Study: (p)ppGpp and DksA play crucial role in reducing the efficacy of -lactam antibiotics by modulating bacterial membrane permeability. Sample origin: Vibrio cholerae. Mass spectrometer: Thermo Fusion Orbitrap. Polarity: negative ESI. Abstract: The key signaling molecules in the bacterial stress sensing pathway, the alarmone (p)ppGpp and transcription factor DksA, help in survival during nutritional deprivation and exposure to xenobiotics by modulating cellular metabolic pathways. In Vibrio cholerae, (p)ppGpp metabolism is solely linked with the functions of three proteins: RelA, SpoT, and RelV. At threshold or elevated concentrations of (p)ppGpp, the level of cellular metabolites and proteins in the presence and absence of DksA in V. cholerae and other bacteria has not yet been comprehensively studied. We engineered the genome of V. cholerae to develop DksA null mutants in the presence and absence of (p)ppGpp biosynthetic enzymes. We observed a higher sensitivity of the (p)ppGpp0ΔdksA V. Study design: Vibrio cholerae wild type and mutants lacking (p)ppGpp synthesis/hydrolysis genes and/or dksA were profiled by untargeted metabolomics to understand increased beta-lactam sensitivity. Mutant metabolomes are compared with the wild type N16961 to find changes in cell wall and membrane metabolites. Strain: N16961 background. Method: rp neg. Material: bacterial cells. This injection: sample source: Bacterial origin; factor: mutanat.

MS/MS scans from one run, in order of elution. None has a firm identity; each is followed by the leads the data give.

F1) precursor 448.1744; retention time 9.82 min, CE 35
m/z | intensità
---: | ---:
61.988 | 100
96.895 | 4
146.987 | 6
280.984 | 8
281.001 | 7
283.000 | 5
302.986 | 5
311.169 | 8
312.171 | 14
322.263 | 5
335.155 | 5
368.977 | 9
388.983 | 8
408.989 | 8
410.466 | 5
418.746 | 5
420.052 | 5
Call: Candidate ion formulas, none certain: C19H31NO9P- (score 0.35, explains 32%).

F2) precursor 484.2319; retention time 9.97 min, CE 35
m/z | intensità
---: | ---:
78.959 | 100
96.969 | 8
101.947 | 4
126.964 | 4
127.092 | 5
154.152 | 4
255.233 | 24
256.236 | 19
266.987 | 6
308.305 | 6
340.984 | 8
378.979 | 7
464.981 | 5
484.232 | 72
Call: Candidate ion formulas, none certain: C20H39NO10P- (score 0.64, explains 41%). If right, neutral C20H40NO10P, [M-H]-. Under C20H39NO10P-: assigned ions: 255.233 C16H31O2-, 96.969 H2O4P-, 78.959 O3P-.

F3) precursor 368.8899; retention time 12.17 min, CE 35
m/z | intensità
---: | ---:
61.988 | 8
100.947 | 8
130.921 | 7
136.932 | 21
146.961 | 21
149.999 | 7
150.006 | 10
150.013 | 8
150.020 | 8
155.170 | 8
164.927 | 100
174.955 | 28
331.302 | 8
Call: Reads as inorganic or metal-containing ion. Confidence 0.80.

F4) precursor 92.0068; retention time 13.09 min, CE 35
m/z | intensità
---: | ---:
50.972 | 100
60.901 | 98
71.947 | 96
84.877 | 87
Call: Reads as inorganic or metal-containing ion. Confidence 0.65.
